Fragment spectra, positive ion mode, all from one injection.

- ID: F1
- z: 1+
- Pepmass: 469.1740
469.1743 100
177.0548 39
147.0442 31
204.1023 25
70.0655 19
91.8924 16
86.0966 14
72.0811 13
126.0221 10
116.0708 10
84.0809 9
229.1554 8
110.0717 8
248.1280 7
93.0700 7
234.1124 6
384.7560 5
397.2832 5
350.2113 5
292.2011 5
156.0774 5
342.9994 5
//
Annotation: Low-mass fragments fit 156.0774 C6H10N3O2+, 116.0708 C5H10NO2+, 110.0717 C5H8N3+, 93.0700 C7H9+, 86.0966 C5H12N+, 84.0809 C5H10N+, 72.0811 C4H10N+, 70.0655 C4H8N+. Often a marker: 110.0717 (histidine immonium), 86.0966 (leucine or isoleucine immonium), 84.0809 (lysine or pipecolate immonium); isomers are possible. No confident formula. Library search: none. Observed at 2.7 min.

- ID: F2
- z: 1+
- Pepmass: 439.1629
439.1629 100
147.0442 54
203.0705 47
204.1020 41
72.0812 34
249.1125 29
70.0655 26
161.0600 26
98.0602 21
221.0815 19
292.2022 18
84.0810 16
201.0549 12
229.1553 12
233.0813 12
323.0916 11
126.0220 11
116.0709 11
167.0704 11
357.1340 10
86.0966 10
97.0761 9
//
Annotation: Low-mass fragments fit 116.0709 C5H10NO2+, 98.0602 C5H8NO+, 97.0761 C5H9N2+, 86.0966 C5H12N+, 84.0810 C5H10N+, 72.0812 C4H10N+, 70.0655 C4H8N+. Often a marker: 86.0966 (leucine or isoleucine immonium), 84.0810 (lysine or pipecolate immonium), 70.0655 (proline immonium); isomers are possible. No confident formula. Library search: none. Observed at 2.7 min.

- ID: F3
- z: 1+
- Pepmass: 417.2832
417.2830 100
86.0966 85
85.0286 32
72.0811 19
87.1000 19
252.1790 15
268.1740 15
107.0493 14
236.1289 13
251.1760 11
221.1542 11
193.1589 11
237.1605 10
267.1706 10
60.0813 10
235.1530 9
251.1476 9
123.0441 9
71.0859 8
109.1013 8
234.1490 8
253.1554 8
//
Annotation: Low-mass fragments fit 123.0441 C7H7O2+, 109.1013 C8H13+, 107.0493 C7H7O+, 86.0966 C5H12N+, 85.0286 C4H5O2+, 72.0811 C4H10N+, 71.0859 C5H11+, 60.0813 C3H10N+. Often a marker: 86.0966 (leucine or isoleucine immonium), 85.0286 (the acylcarnitine marker); isomers are possible. No confident formula. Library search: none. Observed at 2.8 min.

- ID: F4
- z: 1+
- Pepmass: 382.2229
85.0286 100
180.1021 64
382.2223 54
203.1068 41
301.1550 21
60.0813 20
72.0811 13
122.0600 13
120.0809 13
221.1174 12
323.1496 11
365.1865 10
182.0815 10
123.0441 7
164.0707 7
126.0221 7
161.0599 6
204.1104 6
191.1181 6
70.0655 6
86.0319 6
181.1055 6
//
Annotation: Tentatively the lipid CAR 13:4;O2 (C20H31NO6, [M+H]+). Estimated probability 0.67. Observed at 2.8 min.
Peak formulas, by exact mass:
- m/z 60.0813 C3H10N+
- m/z 70.0655 C4H8N+
- m/z 72.0811 C4H10N+
- m/z 85.0286 C4H5O2+
- m/z 120.0809 C8H10N+
- m/z 122.0600 C7H8NO+
- m/z 123.0441 C7H7O2+
- m/z 161.0599 C10H9O2+
- m/z 164.0707 C9H10NO2+
- m/z 180.1021 C10H14NO2+
- m/z 182.0815 C9H12NO3+
- m/z 203.1068 C13H15O2+ (C7H17NO4 lost)
- m/z 221.1174 C13H17O3+ (C7H15NO3 lost)
- m/z 323.1496 C17H23O6+ (C3H9N lost)
- m/z 382.2223 precursor

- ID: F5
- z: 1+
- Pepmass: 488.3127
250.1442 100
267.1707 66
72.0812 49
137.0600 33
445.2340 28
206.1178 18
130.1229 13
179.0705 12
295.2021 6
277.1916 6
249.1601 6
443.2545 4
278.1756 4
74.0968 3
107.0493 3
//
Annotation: Low-mass fragments fit 137.0600 C8H9O2+, 130.1229 C7H16NO+, 72.0812 C4H10N+. Candidate ion formulas, none certain: C27H42N3O5+ 0.37. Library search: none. Observed at 2.9 min.

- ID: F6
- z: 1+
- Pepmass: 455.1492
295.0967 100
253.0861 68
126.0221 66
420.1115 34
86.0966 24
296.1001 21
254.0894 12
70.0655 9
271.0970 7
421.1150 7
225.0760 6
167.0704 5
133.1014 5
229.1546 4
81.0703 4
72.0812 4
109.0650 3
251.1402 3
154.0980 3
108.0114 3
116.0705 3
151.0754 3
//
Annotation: Losses from the precursor: H2O + NH3 to 420.1115. Candidate ion formulas, none certain: C20H27N2O8S+ 0.64. If right, neutral C20H26N2O8S, [M+H]+. Under C20H27N2O8S+: peaks explained: 420.1115 C20H22NO7S+, 229.1546 C11H21N2O3+, 225.0760 C11H13O5+, 167.0704 C9H11O3+, 133.1014 C10H13+, 126.0221 C2H8NO3S+, 86.0966 C5H12N+, 81.0703 C6H9+, 70.0655 C4H8N+. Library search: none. Observed at 2.8 min.

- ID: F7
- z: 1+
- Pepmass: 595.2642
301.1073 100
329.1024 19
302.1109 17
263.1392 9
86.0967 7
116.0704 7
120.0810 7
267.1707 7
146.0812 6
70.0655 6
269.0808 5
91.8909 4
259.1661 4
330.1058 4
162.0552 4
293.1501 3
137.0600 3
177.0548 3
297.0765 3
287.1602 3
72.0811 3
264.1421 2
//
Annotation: Low-mass fragments fit 146.0812 C6H12NO3+, 120.0810 C8H10N+, 116.0704 C5H10NO2+, 86.0967 C5H12N+, 70.0655 C4H8N+. No confident formula. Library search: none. Observed at 2.8 min.

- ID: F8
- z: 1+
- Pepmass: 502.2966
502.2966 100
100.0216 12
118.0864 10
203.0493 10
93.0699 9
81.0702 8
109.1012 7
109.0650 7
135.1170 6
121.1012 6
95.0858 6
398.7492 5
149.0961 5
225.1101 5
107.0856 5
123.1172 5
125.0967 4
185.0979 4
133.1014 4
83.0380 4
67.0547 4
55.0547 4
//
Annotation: Likely formula C27H45NO4S ([M+Na]+, ion C27H45NNaO4S+). This ion alone may not settle the call. Estimated probability 0.78. Observed at 4.0 min.
Peak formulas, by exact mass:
- m/z 55.0547 C4H7+
- m/z 67.0547 C5H7+
- m/z 81.0702 C6H9+
- m/z 93.0699 C7H9+
- m/z 95.0858 C7H11+
- m/z 100.0216 C4H6NS+
- m/z 107.0856 C8H11+
- m/z 109.0650 C7H9O+
- m/z 109.1012 C8H13+
- m/z 118.0864 C5H12NO2+
- m/z 121.1012 C9H13+
- m/z 123.1172 C9H15+
- m/z 125.0967 C8H13O+
- m/z 133.1014 C10H13+
- m/z 135.1170 C10H15+
- m/z 149.0961 C10H13O+
- m/z 185.0979 C8H18NaOS+
- m/z 225.1101 C10H18NaO4+
- m/z 502.2966 precursor

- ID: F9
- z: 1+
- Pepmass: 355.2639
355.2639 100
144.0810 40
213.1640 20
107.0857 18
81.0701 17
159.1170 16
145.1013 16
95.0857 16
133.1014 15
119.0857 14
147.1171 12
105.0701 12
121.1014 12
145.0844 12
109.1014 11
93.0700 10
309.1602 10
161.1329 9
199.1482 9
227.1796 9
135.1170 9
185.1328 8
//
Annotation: The ion is C24H35O2+. Class: Steroids and steroid derivatives. Possibly formed in the source. Estimated probability 1.00. Observed at 3.6 min.
Peak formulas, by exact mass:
- m/z 81.0701 C6H9+
- m/z 93.0700 C7H9+
- m/z 95.0857 C7H11+
- m/z 105.0701 C8H9+
- m/z 107.0857 C8H11+
- m/z 109.1014 C8H13+
- m/z 119.0857 C9H11+
- m/z 121.1014 C9H13+
- m/z 133.1014 C10H13+
- m/z 135.1170 C10H15+
- m/z 145.1013 C11H13+
- m/z 147.1171 C11H15+
- m/z 159.1170 C12H15+ (C12H20O2 lost)
- m/z 161.1329 C12H17+ (C12H18O2 lost)
- m/z 185.1328 C14H17+ (C10H18O2 lost)
- m/z 199.1482 C15H19+ (C9H16O2 lost)
- m/z 213.1640 C16H21+ (C8H14O2 lost)
- m/z 227.1796 C17H23+ (C7H12O2 lost)
- m/z 355.2639 precursor

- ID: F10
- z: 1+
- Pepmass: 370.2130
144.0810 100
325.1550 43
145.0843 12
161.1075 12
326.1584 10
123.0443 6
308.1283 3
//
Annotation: Best ion formula, uncertain: C21H28N3O3+. Estimated probability 0.65. Observed at 3.4 min.
Peak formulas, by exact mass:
- m/z 123.0443 C7H7O2+
- m/z 144.0810 C10H10N+
- m/z 161.1075 C10H13N2+
- m/z 325.1550 C19H21N2O3+ (C2H7N lost)

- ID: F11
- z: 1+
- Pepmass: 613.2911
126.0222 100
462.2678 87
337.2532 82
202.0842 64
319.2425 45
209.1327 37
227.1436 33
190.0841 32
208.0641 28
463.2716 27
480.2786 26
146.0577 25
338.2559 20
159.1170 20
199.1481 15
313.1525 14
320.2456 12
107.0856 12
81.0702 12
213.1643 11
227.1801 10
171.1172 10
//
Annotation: Low-mass fragments fit 171.1172 C13H15+, 159.1170 C12H15+, 107.0856 C8H11+, 81.0702 C6H9+. No confident formula. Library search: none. Observed at 3.2 min.

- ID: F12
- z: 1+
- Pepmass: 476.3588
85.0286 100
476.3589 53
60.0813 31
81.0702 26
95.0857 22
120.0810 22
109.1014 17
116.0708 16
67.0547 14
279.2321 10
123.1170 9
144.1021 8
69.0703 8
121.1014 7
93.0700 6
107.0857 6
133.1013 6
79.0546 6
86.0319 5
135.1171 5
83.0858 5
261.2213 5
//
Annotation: Tentatively the lipid CAR 18:0;O3 (C25H49NO7, [M+H]+). Estimated probability 0.80. Observed at 3.2 min.
Peak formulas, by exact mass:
- m/z 60.0813 C3H10N+
- m/z 67.0547 C5H7+
- m/z 69.0703 C5H9+
- m/z 79.0546 C6H7+
- m/z 81.0702 C6H9+
- m/z 83.0858 C6H11+
- m/z 85.0286 C4H5O2+
- m/z 93.0700 C7H9+
- m/z 95.0857 C7H11+
- m/z 107.0857 C8H11+
- m/z 109.1014 C8H13+
- m/z 116.0708 C5H10NO2+
- m/z 120.0810 C8H10N+
- m/z 121.1014 C9H13+
- m/z 123.1170 C9H15+
- m/z 133.1013 C10H13+
- m/z 135.1171 C10H15+
- m/z 144.1021 C7H14NO2+
- m/z 261.2213 C18H29O+
- m/z 476.3589 precursor

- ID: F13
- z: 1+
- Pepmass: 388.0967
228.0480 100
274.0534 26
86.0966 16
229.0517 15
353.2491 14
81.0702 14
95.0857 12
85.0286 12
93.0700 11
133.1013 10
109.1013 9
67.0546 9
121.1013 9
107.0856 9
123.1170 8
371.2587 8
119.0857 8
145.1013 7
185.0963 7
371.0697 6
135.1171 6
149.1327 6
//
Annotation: Candidate ion formulas, none certain: C18H18N3O5S+ 0.87. If right, neutral C18H17N3O5S, [M+H]+. Under C18H18N3O5S+: fragments: 371.0697 C18H15N2O5S+, 274.0534 C14H12NO3S+, 228.0480 C13H10NOS+, 185.0963 C13H13O+, 145.1013 C11H13+, 133.1013 C10H13+, 121.1013 C9H13+, 119.0857 C9H11+, 109.1013 C8H13+, 107.0856 C8H11+, 95.0857 C7H11+, 93.0700 C7H9+, 85.0286 C4H5O2+, 81.0702 C6H9+, 67.0546 C5H7+. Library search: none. Observed at 3.4 min.

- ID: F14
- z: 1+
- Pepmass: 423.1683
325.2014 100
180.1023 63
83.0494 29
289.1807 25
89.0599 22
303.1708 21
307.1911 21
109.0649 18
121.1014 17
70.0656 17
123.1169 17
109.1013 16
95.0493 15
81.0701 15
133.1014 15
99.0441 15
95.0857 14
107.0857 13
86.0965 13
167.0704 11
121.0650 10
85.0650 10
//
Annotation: Likely formula C22H28N2O4 ([M+K]+, ion C22H28KN2O4+). This ion alone may not settle the call. Estimated probability 0.74. Observed at 2.9 min.
Peak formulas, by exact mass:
- m/z 70.0656 C4H8N+
- m/z 81.0701 C6H9+
- m/z 83.0494 C5H7O+
- m/z 85.0650 C5H9O+
- m/z 86.0965 C5H12N+
- m/z 95.0493 C6H7O+
- m/z 95.0857 C7H11+
- m/z 99.0441 C5H7O2+
- m/z 107.0857 C8H11+
- m/z 109.0649 C7H9O+
- m/z 109.1013 C8H13+
- m/z 121.0650 C8H9O+
- m/z 121.1014 C9H13+
- m/z 123.1169 C9H15+
- m/z 133.1014 C10H13+
- m/z 167.0704 C9H11O3+
- m/z 180.1023 C10H14NO2+
- m/z 289.1807 C18H25O3+ (C4H3KN2O lost)
- m/z 303.1708 C17H23N2O3+ (C5H5KO lost)
- m/z 307.1911 C18H27O4+ (C4HKN2 lost)

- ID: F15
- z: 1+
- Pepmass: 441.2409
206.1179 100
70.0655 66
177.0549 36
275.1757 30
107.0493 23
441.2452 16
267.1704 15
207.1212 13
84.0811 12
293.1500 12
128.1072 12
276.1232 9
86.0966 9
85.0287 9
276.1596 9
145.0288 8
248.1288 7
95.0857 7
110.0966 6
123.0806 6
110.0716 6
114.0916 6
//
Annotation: Low-mass fragments fit 128.1072 C7H14NO+, 123.0806 C8H11O+, 114.0916 C6H12NO+, 110.0966 C7H12N+, 110.0716 C5H8N3+, 107.0493 C7H7O+, 95.0857 C7H11+, 86.0966 C5H12N+, 85.0287 C4H5O2+, 84.0811 C5H10N+, 70.0655 C4H8N+. Often a marker: 70.0655 (proline immonium); isomers are possible. Candidate ion formulas, none certain: C22H37N2O5S+ 0.11. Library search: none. Observed at 3.0 min.

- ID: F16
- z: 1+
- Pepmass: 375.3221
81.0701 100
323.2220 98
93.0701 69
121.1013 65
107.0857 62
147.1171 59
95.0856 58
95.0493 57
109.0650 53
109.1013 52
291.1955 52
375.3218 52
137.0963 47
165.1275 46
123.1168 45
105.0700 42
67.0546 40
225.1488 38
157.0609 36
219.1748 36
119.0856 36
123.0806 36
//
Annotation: Low-mass fragments fit 165.1275 C11H17O+, 157.0609 C6H9N2O3+, 147.1171 C11H15+, 137.0963 C9H13O+, 123.1168 C9H15+, 123.0806 C8H11O+, 121.1013 C9H13+, 119.0856 C9H11+, 109.1013 C8H13+, 109.0650 C7H9O+, 107.0857 C8H11+, 105.0700 C8H9+, 95.0856 C7H11+, 95.0493 C6H7O+, 93.0701 C7H9+, 81.0701 C6H9+, 67.0546 C5H7+. No confident formula. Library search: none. Observed at 3.5 min.

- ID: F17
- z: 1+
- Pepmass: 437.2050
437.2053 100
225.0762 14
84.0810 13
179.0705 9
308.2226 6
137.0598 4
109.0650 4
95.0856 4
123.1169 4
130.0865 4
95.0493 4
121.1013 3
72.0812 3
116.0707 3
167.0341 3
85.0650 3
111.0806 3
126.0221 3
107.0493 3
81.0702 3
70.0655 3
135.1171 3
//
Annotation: Likely formula C23H30N2O5 ([M+Na]+, ion C23H30N2NaO5+). Class: Phenols. This ion alone may not settle the call. Estimated probability 0.85. Observed at 2.9 min.
Peak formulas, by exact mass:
- m/z 70.0655 C4H8N+
- m/z 72.0812 C4H10N+
- m/z 81.0702 C6H9+
- m/z 84.0810 C5H10N+
- m/z 85.0650 C5H9O+
- m/z 95.0493 C6H7O+
- m/z 95.0856 C7H11+
- m/z 107.0493 C7H7O+
- m/z 109.0650 C7H9O+
- m/z 111.0806 C7H11O+
- m/z 116.0707 C5H10NO2+
- m/z 121.1013 C9H13+
- m/z 123.1169 C9H15+
- m/z 130.0865 C6H12NO2+
- m/z 135.1171 C10H15+
- m/z 137.0598 C8H9O2+
- m/z 167.0341 C8H7O4+
- m/z 179.0705 C10H11O3+
- m/z 225.0762 C11H13O5+
- m/z 437.2053 precursor

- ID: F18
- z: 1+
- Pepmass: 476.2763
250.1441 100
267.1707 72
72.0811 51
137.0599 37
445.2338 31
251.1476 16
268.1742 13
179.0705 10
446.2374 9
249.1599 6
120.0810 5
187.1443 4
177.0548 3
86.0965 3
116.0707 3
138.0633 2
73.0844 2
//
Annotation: Best ion formula, uncertain: C25H38N3O6+. A better scan would help confirm this. Estimated probability 0.69. Observed at 2.9 min.
Peak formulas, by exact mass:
- m/z 72.0811 C4H10N+
- m/z 120.0810 C8H10N+
- m/z 137.0599 C8H9O2+
- m/z 179.0705 C10H11O3+
- m/z 249.1599 C14H21N2O2+
- m/z 250.1441 C14H20NO3+
- m/z 267.1707 C14H23N2O3+
- m/z 445.2338 C24H33N2O6+ (CH5N lost)

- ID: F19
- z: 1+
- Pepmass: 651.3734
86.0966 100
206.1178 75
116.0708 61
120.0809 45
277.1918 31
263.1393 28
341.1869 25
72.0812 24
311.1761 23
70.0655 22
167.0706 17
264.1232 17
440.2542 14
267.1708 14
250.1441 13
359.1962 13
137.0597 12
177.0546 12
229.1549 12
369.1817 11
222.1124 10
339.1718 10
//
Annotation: Low-mass fragments fit 167.0706 C9H11O3+, 120.0809 C8H10N+, 116.0708 C5H10NO2+, 86.0966 C5H12N+, 72.0812 C4H10N+, 70.0655 C4H8N+. Often a marker: 120.0809 (phenylalanine immonium), 86.0966 (leucine or isoleucine immonium), 70.0655 (proline immonium); isomers are possible. No confident formula. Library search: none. Observed at 3.2 min.

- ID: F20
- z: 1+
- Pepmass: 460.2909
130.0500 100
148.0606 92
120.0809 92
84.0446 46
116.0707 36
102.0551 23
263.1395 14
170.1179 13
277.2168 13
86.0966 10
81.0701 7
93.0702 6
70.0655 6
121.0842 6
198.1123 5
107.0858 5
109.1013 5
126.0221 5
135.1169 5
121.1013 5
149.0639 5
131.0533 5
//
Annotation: Likely formula C23H41NO8 ([M+H]+, ion C23H42NO8+). Class: Carboxylic acids and derivatives. Estimated probability 0.82. Observed at 3.4 min.
Peak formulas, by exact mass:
- m/z 70.0655 C4H8N+
- m/z 81.0701 C6H9+
- m/z 84.0446 C4H6NO+
- m/z 86.0966 C5H12N+
- m/z 93.0702 C7H9+
- m/z 102.0551 C4H8NO2+
- m/z 107.0858 C8H11+
- m/z 109.1013 C8H13+
- m/z 116.0707 C5H10NO2+
- m/z 120.0809 C8H10N+
- m/z 121.1013 C9H13+
- m/z 130.0500 C5H8NO3+
- m/z 135.1169 C10H15+
- m/z 148.0606 C5H10NO4+
- m/z 170.1179 C9H16NO2+
- m/z 198.1123 C10H16NO3+
- m/z 277.2168 C18H29O2+ (C5H13NO6 lost)

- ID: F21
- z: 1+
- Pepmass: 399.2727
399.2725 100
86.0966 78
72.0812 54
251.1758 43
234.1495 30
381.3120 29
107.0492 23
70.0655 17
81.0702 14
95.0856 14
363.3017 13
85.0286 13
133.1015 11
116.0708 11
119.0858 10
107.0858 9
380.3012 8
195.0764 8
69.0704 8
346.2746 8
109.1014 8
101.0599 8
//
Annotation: Low-mass fragments fit 133.1015 C10H13+, 119.0858 C9H11+, 116.0708 C5H10NO2+, 109.1014 C8H13+, 107.0858 C8H11+, 107.0492 C7H7O+, 101.0599 C5H9O2+, 95.0856 C7H11+, 86.0966 C5H12N+, 85.0286 C4H5O2+, 81.0702 C6H9+, 72.0812 C4H10N+, 70.0655 C4H8N+, 69.0704 C5H9+. Often a marker: 86.0966 (leucine or isoleucine immonium), 70.0655 (proline immonium); isomers are possible. No confident formula. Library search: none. Observed at 3.0 min.

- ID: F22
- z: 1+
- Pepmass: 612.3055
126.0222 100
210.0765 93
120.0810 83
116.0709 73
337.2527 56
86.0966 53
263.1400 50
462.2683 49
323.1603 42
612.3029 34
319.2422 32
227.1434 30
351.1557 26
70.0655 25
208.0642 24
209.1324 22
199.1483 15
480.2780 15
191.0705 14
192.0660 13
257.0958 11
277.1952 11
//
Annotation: Low-mass fragments fit 120.0810 C8H10N+, 116.0709 C5H10NO2+, 86.0966 C5H12N+, 70.0655 C4H8N+. Often a marker: 120.0810 (phenylalanine immonium), 86.0966 (leucine or isoleucine immonium), 70.0655 (proline immonium); isomers are possible. No confident formula. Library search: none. Observed at 3.3 min.

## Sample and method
Organism or sample type: Mus musculus
Instrument: Q Exactive
Preparation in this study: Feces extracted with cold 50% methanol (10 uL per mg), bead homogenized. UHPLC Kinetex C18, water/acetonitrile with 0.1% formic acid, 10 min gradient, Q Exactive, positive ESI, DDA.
Material: feces
Method: C18 positive mode DDA Q Exactive
Project: Maternal Infant Mouse Antibiotics
